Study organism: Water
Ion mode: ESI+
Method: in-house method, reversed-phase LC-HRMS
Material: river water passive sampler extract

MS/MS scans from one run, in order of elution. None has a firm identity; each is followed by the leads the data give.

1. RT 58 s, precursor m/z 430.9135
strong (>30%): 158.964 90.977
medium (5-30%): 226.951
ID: Reads as salt cluster ion (C6H6O12Na7+).

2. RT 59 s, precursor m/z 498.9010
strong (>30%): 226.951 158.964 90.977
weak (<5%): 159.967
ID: Reads as salt cluster ion (C7H3O10F6Na6+).

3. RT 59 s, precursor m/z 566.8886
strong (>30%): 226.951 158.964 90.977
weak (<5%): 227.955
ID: Likely inorganic or metal-containing ion.

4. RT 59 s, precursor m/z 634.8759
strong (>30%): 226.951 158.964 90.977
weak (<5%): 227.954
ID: Likely inorganic or metal-containing ion.

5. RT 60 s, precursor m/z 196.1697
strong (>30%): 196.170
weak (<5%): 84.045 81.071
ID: The ion is C12H22NO+.
Possible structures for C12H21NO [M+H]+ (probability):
- 0.07 N-prop-2-ynylnonanamide, C#CCNC(=O)CCCCCCCC
- 0.03 CCCCCC=CCC1CCC(=O)N1 (in silico)
- 0.90 other
Peak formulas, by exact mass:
- 196.170: C12H22NO+ (precursor)
- 84.045: C4H6NO+
- 81.071: C6H9+

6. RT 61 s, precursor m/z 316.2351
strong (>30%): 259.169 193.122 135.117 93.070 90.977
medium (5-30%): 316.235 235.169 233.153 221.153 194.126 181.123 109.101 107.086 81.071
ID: Ion C21H31O2+, likely [M+H]+ of C21H30O2; structure open. The selected precursor is its M+1 isotope peak.

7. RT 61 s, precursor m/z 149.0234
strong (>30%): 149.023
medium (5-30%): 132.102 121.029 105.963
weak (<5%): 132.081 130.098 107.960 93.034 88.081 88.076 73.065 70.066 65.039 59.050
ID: Precursor loses CO to 121.029. Fragments with one fitting formula: 93.034 C6H5O+. No formula scored well. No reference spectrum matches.

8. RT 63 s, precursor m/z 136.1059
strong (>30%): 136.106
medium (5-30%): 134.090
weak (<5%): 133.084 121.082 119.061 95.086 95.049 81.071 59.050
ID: No formula scored well. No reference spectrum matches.

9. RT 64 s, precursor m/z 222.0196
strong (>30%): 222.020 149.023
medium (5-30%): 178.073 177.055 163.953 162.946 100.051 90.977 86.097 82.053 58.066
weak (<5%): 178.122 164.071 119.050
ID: Ion formula probably C5H13KNO4S+. The call may need more than this one scan.

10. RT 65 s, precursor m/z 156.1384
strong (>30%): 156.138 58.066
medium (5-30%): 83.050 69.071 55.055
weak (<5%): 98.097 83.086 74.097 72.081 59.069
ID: Likely Triacetonamine, CC1(C)CC(=O)CC(C)(C)N1 (C9H17NO, [M+H]+).
Possible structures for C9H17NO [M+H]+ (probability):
- 0.84 Triacetonamine, CC1(C)CC(=O)CC(C)(C)N1
- 0.16 other
Peak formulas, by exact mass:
- 156.138: C9H18NO+ (precursor)
- 83.050: C5H7O+ loss of C4H11N
- 69.071: C5H9+ loss of C4H9NO
- 58.066: C3H8N+ loss of C6H10O
- 55.055: C4H7+

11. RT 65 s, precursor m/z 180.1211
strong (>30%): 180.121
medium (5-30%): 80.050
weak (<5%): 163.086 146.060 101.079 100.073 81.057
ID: No formula scored well. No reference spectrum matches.

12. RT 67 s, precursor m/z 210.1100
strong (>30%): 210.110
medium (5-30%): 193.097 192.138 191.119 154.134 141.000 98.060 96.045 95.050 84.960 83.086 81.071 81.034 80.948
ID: The ion is C9H17NNaO3+. This ion alone may not settle the call.

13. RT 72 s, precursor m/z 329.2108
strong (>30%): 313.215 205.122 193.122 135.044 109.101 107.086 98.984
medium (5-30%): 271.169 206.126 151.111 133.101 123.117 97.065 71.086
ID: Ion C21H29O3+, likely [M+H]+ of C21H28O3; structure open.
Peak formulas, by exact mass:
- 271.169: C18H23O2+ loss of C3H6O
- 205.122: C13H17O2+
- 193.122: C12H17O2+
- 151.111: C10H15O+
- 135.044: C8H7O2+
- 133.101: C10H13+
- 123.117: C9H15+
- 109.101: C8H13+
- 107.086: C8H11+
- 97.065: C6H9O+
- 71.086: C5H11+

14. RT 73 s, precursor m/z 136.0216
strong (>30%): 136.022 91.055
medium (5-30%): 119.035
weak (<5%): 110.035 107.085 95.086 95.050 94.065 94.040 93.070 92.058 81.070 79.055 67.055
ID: Ion formula probably C7H6NS+. The call may need more than this one scan.

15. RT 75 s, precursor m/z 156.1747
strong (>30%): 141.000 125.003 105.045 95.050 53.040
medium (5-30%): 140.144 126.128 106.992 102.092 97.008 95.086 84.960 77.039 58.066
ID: Ion C10H22N+, likely [M+NH4]+ of C10H18; structure open. Some main peaks are unassigned, so the spectrum may be mixed.

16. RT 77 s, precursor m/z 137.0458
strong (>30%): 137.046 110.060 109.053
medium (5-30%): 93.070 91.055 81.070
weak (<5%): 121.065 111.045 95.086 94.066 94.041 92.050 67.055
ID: Ion formula probably C5H5N4O+. The call may need more than this one scan.

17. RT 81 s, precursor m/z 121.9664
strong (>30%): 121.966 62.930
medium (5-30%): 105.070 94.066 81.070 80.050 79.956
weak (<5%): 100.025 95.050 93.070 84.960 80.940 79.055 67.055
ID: No formula scored well. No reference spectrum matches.

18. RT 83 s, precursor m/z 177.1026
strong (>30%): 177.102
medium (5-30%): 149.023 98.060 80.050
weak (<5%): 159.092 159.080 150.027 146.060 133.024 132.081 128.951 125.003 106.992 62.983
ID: Likely cotinine, CN1C(=O)CCC1c1cccnc1 (C10H12N2O, [M+H]+).

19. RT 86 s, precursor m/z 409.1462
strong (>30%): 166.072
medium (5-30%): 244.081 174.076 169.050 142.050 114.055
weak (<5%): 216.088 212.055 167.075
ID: Formula candidates: C16H21N6O7+ (score 0.65, explains 94%). If right, neutral C16H20N6O7, [M+H]+. Assuming C16H21N6O7+: fragment formulas: 244.081 C10H14NO6+, 174.076 C7H12NO4+, 169.050 C8H9O4+, 166.072 C6H8N5O+, 142.050 C6H8NO3+, 114.055 C5H8NO2+. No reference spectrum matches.

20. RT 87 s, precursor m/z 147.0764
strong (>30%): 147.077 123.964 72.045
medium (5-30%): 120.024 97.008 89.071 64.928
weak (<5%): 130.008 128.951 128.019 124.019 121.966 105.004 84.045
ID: The ion is C5H11N2O3+.

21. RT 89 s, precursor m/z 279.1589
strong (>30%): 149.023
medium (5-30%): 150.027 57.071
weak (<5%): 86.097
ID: [M+H]+ of C16H22O4; a weak lead is Dibutyl phthalate, CCCCOC(=O)c1ccccc1C(=O)OCCCC or something close to it.
Possible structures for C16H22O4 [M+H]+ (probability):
- 0.68 Dibutyl phthalate, CCCCOC(=O)c1ccccc1C(=O)OCCCC
- 0.09 Diisobutyl phthalate, CC(C)COC(=O)c1ccccc1C(=O)OCC(C)C
- 0.23 other
Peak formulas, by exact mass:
- 149.023: C8H5O3+
- 57.071: C4H9+

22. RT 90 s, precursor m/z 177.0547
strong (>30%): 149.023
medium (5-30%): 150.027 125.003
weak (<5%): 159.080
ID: Ion formula probably C10H9O3+. The call may need more than this one scan.
Possible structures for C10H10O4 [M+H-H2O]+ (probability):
- 0.23 Monoethyl phthalate, CCOC(=O)c1ccccc1C(=O)O
- 0.77 other
Peak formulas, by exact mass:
- 149.023: C8H5O3+ loss of C2H4

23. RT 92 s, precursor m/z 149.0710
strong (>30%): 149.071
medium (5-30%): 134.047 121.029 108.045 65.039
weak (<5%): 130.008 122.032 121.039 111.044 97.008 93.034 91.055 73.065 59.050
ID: The ion is C8H9N2O+.

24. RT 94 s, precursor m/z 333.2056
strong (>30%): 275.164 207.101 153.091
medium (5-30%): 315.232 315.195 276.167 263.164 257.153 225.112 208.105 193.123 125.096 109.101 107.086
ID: [M+H]+ of C20H28O4; a weak lead is Cannabichromanon, CCCCCc1cc(O)c2c(c1)OC(C)(C)C(CCC(C)=O)C2=O or something close to it.
Possible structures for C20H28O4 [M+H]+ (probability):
- 0.47 Cannabichromanon, CCCCCc1cc(O)c2c(c1)OC(C)(C)C(CCC(C)=O)C2=O
- 0.53 other
Peak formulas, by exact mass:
- 315.195: C20H27O3+ loss of H2O
- 275.164: C17H23O3+ loss of C3H6O
- 263.164: C16H23O3+ loss of C4H6O
- 257.153: C17H21O2+ loss of C3H8O2
- 225.112: C12H17O4+
- 207.101: C12H15O3+
- 193.123: C12H17O2+
- 153.091: C9H13O2+
- 125.096: C8H13O+
- 109.101: C8H13+
- 107.086: C8H11+

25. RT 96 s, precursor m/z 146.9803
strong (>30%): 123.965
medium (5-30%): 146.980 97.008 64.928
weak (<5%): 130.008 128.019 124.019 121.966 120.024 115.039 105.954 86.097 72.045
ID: Likely inorganic or metal-containing ion.

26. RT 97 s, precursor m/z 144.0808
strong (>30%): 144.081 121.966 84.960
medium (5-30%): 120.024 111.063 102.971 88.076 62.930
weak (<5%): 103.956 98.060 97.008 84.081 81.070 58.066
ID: Likely inorganic or metal-containing ion.

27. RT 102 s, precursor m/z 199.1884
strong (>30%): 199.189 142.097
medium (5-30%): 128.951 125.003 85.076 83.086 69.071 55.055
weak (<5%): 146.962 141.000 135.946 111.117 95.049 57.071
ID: The ion is C12H24NO+. The selected precursor is its M+1 isotope peak.

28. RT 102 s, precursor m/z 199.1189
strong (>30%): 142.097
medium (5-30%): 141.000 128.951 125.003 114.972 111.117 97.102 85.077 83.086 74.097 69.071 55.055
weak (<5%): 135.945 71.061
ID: [M+H]+ of C8H14N4O2; best candidate, uncertain: Mebicar, CN1C(=O)N(C)C2C1N(C)C(=O)N2C. Likely class: Azolidines.
Possible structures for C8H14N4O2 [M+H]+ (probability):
- 0.66 Mebicar, CN1C(=O)N(C)C2C1N(C)C(=O)N2C
- 0.05 CN1C(=O)N(C)C2(C)C1NC(=O)N2C
- 0.03 CN1C(=O)NC2(C)C1N(C)C(=O)N2C (in silico)
- 0.26 other
Peak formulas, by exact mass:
- 142.097: C6H12N3O+ loss of C2H3NO
- 85.077: C4H9N2+
- 83.086: C6H11+
- 74.097: C4H12N+
- 71.061: C3H7N2+
- 69.071: C5H9+
- 55.055: C4H7+

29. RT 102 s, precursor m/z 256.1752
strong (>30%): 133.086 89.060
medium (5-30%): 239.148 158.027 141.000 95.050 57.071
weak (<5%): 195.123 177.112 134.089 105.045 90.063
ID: Likely pentaethylene glycol, OCCOCCOCCOCCOCCO (C10H22O6, [M+NH4]+). Likely class: Organooxygen compounds.
Possible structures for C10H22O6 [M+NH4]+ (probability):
- 0.85 pentaethylene glycol, OCCOCCOCCOCCOCCO
- 0.15 other
Peak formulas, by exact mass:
- 239.148: C10H23O6+ loss of NH3
- 133.086: C6H13O3+
- 95.050: C6H7O+
- 89.060: C4H9O2+
- 57.071: C4H9+
